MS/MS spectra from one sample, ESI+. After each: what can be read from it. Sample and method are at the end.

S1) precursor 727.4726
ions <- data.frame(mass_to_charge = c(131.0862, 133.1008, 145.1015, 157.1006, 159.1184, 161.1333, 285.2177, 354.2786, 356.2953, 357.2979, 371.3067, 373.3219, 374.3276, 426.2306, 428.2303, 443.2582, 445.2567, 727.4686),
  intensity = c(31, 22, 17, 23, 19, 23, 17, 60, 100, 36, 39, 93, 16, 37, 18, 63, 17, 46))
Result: Low-mass fragments fit 161.1333 C12H17+, 145.1015 C11H13+, 133.1008 C10H13+, 131.0862 C10H11+. No confident formula. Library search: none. It comes off at 9.9 min.

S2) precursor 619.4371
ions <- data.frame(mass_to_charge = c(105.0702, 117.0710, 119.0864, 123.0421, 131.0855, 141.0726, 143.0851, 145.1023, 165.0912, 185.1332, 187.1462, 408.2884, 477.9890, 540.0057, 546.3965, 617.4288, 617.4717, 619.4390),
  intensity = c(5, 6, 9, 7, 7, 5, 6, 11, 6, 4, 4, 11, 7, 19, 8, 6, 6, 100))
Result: Tentative composition C40H59O5+. It comes off at 9.8 min.

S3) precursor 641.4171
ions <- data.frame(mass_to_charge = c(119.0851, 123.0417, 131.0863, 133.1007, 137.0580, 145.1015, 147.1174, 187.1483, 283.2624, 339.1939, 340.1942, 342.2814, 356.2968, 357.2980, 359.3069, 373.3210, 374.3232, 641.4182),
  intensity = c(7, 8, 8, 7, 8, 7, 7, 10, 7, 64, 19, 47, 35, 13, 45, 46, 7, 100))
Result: Tentative composition C40H58NaO5+. This scan alone may not settle the call. Much of the strong signal is not assigned to this ion. It comes off at 9.7 min.

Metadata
Mass spectrometer: maXis
Material: synthetic N-acyl amide mixture from C20:5 fatty acid
Method: LC-MS/MS positive mode, maXis Q-ToF
Run type: standard
Dataset: Synthetic mixtures of acyl amides
Accession: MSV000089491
